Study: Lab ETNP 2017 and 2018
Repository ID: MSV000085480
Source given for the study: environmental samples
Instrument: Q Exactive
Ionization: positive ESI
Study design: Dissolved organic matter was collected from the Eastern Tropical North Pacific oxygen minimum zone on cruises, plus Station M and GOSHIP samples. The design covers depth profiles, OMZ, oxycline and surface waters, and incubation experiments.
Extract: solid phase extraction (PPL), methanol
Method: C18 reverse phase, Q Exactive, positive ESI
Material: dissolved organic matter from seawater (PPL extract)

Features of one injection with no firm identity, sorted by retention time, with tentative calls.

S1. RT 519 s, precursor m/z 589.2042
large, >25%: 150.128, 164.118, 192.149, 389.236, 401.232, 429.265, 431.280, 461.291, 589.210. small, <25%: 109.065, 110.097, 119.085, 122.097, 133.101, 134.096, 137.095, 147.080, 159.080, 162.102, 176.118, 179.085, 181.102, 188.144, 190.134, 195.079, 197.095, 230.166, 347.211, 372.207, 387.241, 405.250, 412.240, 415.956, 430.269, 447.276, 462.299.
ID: Small ions: 164.118 C9H14N3+, 162.102 C9H12N3+, 150.128 C10H16N+, 134.096 C9H12N+, 133.101 C10H13+, 122.097 C8H12N+, 119.085 C9H11+, 110.097 C7H12N+. No formula scored well. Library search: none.

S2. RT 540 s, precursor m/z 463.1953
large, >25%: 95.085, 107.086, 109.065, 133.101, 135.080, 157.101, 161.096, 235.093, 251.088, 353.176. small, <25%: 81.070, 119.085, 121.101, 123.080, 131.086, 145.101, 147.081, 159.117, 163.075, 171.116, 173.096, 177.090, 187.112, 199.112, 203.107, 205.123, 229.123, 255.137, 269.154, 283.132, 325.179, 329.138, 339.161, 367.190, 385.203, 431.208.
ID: Precursor loses C6H12O6 to 283.132. Small ions: 171.116 C13H15+, 159.117 C12H15+, 157.101 C12H13+, 145.101 C11H13+, 133.101 C10H13+, 131.086 C10H11+, 121.101 C9H13+, 119.085 C9H11+, 107.086 C8H11+, 95.085 C7H11+, 81.070 C6H9+. No formula scored well. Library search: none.

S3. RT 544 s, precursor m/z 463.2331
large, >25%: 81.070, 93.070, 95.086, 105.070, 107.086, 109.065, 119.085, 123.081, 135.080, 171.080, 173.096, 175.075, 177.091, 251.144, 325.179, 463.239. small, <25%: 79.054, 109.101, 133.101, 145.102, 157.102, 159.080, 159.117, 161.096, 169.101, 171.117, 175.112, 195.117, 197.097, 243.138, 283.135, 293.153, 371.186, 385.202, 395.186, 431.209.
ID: Ion formula probably C25H35O8+.
Annotated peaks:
79.054 = C6H7+
81.070 = C6H9+
93.070 = C7H9+
95.086 = C7H11+
105.070 = C8H9+
107.086 = C8H11+
109.065 = C7H9O+
109.101 = C8H13+
119.085 = C9H11+
123.081 = C8H11O+
133.101 = C10H13+
135.080 = C9H11O+
145.102 = C11H13+
157.102 = C12H13+
159.080 = C11H11O+
159.117 = C12H15+
161.096 = C11H13O+
169.101 = C13H13+
171.080 = C12H11O+
171.117 = C13H15+
173.096 = C12H13O+
175.075 = C11H11O2+
175.112 = C12H15O+
177.091 = C11H13O2+
195.117 = C15H15+
197.097 = C14H13O+
243.138 = C16H19O2+
251.144 = C18H19O+
325.179 = C21H25O3+
371.186 = C22H27O5+ (C3H8O3 lost)
385.202 = C23H29O5+ (C2H6O3 lost)
395.186 = C24H27O5+ (CH8O3 lost)
431.209 = C24H31O7+ (CH4O lost)

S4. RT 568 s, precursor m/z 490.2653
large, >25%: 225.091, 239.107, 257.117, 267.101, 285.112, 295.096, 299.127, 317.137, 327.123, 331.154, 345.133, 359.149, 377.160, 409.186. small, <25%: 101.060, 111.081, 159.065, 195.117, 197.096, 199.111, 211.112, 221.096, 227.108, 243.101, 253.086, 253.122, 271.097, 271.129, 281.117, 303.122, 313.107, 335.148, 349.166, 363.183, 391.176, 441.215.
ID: Small ions: 111.081 C7H11O+. No formula scored well. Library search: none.

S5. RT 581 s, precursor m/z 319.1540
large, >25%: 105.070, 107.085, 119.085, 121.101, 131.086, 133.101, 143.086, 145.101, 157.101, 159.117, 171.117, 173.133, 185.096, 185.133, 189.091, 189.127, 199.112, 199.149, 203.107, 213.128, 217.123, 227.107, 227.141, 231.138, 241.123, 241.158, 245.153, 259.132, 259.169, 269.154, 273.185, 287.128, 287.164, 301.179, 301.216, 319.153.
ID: Composition C18H23O5+; not identified further.
Annotated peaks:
105.070 = C8H9+
107.085 = C8H11+
119.085 = C9H11+
121.101 = C9H13+
131.086 = C10H11+
133.101 = C10H13+
143.086 = C11H11+
145.101 = C11H13+
157.101 = C12H13+
159.117 = C12H15+
171.117 = C13H15+
173.133 = C13H17+
185.096 = C13H13O+
185.133 = C14H17+
189.091 = C12H13O2+
189.127 = C13H17O+
199.112 = C14H15O+
199.149 = C15H19+
203.107 = C13H15O2+
213.128 = C15H17O+
217.123 = C14H17O2+
227.107 = C15H15O2+ (C3H8O3 lost)
231.138 = C15H19O2+ (C3H4O3 lost)
241.123 = C16H17O2+ (C2H6O3 lost)
241.158 = C17H21O+ (CH2O4 lost)
245.153 = C16H21O2+ (C2H2O3 lost)
259.132 = C16H19O3+ (C2H4O2 lost)
287.128 = C17H19O4+ (CH4O lost)
319.153 = precursor

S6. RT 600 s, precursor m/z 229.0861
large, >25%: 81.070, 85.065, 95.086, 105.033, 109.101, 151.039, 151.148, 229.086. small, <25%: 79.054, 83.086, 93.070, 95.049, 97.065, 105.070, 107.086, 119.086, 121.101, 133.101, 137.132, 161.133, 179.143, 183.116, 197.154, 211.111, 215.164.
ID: Ion C14H13O3+, likely [M+H]+ of C14H12O3; structure open.

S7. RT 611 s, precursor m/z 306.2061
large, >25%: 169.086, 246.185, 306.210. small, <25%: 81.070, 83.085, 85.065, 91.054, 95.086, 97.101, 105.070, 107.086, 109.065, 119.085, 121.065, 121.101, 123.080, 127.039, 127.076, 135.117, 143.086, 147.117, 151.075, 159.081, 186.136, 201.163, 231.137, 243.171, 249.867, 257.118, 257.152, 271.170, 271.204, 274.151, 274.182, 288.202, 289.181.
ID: Precursor loses C2H4O2 to 246.185. Tentative formulas, best first: C18H28NO3+, score 0.74. Under C18H28NO3+: assigned ions: 289.181 C18H25O3+, 271.170 C18H23O2+, 246.185 C16H24NO+, 231.137 C15H19O2+, 201.163 C15H21+, 169.086 C9H13O3+, 159.081 C11H11O+, 151.075 C9H11O2+, 147.117 C11H15+, 143.086 C11H11+, 135.117 C10H15+, 127.076 C7H11O2+, 127.039 C6H7O3+, 123.080 C8H11O+, 121.101 C9H13+, 121.065 C8H9O+, 119.085 C9H11+, 109.065 C7H9O+, 107.086 C8H11+, 105.070 C8H9+, 97.101 C7H13+, 95.086 C7H11+, 91.054 C7H7+, 85.065 C5H9O+, 83.085 C6H11+, 81.070 C6H9+. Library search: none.

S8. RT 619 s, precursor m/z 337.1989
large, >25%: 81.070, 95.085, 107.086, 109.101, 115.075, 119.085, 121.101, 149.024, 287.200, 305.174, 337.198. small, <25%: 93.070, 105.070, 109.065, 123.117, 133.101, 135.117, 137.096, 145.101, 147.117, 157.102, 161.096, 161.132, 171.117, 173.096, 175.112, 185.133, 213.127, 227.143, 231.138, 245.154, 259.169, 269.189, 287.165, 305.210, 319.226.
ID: Ion formula probably C19H29O5+. This ion alone may not settle the call.
Annotated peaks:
81.070 = C6H9+
93.070 = C7H9+
95.085 = C7H11+
105.070 = C8H9+
107.086 = C8H11+
109.065 = C7H9O+
109.101 = C8H13+
115.075 = C6H11O2+
119.085 = C9H11+
121.101 = C9H13+
123.117 = C9H15+
133.101 = C10H13+
135.117 = C10H15+
137.096 = C9H13O+
145.101 = C11H13+
147.117 = C11H15+
149.024 = C8H5O3+
157.102 = C12H13+
161.096 = C11H13O+
161.132 = C12H17+
171.117 = C13H15+
173.096 = C12H13O+
175.112 = C12H15O+
185.133 = C14H17+
227.143 = C16H19O+
231.138 = C15H19O2+
245.154 = C16H21O2+ (C3H8O3 lost)
259.169 = C17H23O2+ (C2H6O3 lost)
287.165 = C18H23O3+ (CH6O2 lost)
305.174 = C18H25O4+ (CH4O lost)
337.198 = precursor
